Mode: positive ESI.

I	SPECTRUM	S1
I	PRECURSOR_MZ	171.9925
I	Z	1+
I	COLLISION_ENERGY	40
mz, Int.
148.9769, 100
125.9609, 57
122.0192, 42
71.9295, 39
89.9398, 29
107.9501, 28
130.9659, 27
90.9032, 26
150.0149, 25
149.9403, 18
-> Reads as inorganic or metal-containing ion. Confidence 0.80. Elutes at 6.7 min.

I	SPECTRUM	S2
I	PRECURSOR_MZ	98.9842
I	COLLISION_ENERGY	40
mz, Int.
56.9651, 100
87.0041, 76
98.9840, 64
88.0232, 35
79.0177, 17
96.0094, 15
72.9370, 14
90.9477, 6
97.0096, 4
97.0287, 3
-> Best ion formula, uncertain: C2H4KO2+. Some main peaks are unassigned, so the spectrum may be mixed. The spectrum may be mixed. Elutes at 6.7 min.

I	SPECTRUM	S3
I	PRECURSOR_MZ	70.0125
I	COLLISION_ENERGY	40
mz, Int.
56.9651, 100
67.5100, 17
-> Reads as inorganic or metal-containing ion. This scan alone may not settle the call. Confidence 0.78. Elutes at 6.8 min.

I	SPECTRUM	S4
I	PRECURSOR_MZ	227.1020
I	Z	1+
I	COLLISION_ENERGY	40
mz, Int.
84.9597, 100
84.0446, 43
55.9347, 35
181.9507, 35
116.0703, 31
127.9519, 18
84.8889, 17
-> Composition C10H15N2O4+; not identified further. This scan alone may not settle the call. Some main peaks are unassigned, so the spectrum may be mixed. Elutes at 6.8 min.

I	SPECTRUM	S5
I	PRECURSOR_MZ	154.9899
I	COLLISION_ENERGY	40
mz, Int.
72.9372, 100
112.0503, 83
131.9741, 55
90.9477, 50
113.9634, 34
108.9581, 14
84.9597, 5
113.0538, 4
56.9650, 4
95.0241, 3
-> Reads as inorganic or metal-containing ion. Confidence 0.80. Elutes at 6.8 min.

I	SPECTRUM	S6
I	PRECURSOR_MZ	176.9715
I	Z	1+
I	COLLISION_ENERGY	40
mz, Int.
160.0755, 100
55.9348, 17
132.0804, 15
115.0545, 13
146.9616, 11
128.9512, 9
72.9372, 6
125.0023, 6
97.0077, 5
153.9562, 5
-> Likely iron adduct ion: FeC3H7NO4+. Confidence 0.89. The spectrum may be mixed. Elutes at 6.8 min.

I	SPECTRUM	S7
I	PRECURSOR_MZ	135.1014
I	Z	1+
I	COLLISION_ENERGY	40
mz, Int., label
73.0648, 100, C4H9O+ from *CCOCC
89.0599, 14, C4H9O2+ (C2H6O lost)
56.9651, 4, 
74.0683, 4, 
-> [M+H]+ of C6H14O3, probably 2-(2-Ethoxyethoxy)ethanol, CCOCCOCCO. Confidence 0.80. Elutes at 6.8 min.
Possible structures for C6H14O3 [M+H]+ (probability): 0.80 2-(2-Ethoxyethoxy)ethanol, CCOCCOCCO | 0.20 something else

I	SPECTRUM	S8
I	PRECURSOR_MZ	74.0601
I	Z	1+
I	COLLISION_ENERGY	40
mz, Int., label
74.0600, 100, precursor
56.0498, 32, C3H6N+ (H2O lost)
57.0338, 9, C3H5O+ (NH3 lost)
68.5265, 3, 
57.0700, 3, 
58.0290, 3, C2H4NO+ (CH4 lost)
57.0451, 1, 
61.0343, 1, 
50.4868, 1, 
54.6896, 1, 
-> [M+H]+ of C3H7NO; best candidate, uncertain: Aminoacetone, CC(=O)CN. Confidence 0.51. Elutes at 6.9 min.
Possible structures for C3H7NO [M+H]+ (probability): 0.51 Aminoacetone, CC(=O)CN | 0.49 something else

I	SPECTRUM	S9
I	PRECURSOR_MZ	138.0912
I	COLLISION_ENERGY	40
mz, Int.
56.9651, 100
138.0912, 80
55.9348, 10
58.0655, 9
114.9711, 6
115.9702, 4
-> Best ion formula, uncertain: C8H12NO+. This spectrum alone may not be enough to confirm it. Some main peaks are unassigned, so the spectrum may be mixed. Elutes at 6.9 min.

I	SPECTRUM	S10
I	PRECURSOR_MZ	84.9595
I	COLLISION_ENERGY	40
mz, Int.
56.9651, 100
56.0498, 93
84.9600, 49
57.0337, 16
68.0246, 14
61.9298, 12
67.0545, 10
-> Losses from the precursor: CO to 56.9651. No confident formula. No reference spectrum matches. Elutes at 6.9 min.

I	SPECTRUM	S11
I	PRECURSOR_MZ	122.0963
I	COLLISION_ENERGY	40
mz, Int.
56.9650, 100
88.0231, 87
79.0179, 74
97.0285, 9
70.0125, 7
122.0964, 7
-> Best ion formula, uncertain: C8H12N+. This spectrum alone may not be enough to confirm it. Some main peaks are unassigned, so the spectrum may be mixed. The spectrum may be mixed. Elutes at 6.9 min.

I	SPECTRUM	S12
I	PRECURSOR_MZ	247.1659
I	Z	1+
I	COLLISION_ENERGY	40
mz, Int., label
124.0868, 100, C6H10N3+ (C6H9N3 lost)
224.7823, 9, 
178.8610, 8, 
92.0764, 7, 
81.0441, 6, C4H5N2+ (C8H14N4 lost)
-> Composition C12H19N6+; not identified further. This scan alone may not settle the call. Confidence 0.96. Elutes at 6.9 min.

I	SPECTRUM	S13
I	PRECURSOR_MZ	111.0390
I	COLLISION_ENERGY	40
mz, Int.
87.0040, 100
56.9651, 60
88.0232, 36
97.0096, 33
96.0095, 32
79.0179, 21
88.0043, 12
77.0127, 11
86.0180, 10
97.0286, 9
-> No confident formula. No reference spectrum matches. The spectrum may be mixed. Elutes at 6.9 min.

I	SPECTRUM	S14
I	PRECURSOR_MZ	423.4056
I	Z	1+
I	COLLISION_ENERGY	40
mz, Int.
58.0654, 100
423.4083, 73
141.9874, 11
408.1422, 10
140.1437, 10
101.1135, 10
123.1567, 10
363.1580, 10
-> Ranked ion formulas (unconfirmed): C25H51N4O+ (45% of fragment height). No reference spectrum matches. Elutes at 6.9 min.

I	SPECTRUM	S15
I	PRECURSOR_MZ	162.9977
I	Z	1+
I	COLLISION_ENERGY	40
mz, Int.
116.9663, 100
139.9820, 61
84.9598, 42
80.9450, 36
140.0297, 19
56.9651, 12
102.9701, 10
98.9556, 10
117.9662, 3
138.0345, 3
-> Reads as inorganic or metal-containing ion. Confidence 0.80. Elutes at 7.0 min.

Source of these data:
Source: Canis lupus familiaris
Instrument: Thermo Q Exactive Orbitrap
Sample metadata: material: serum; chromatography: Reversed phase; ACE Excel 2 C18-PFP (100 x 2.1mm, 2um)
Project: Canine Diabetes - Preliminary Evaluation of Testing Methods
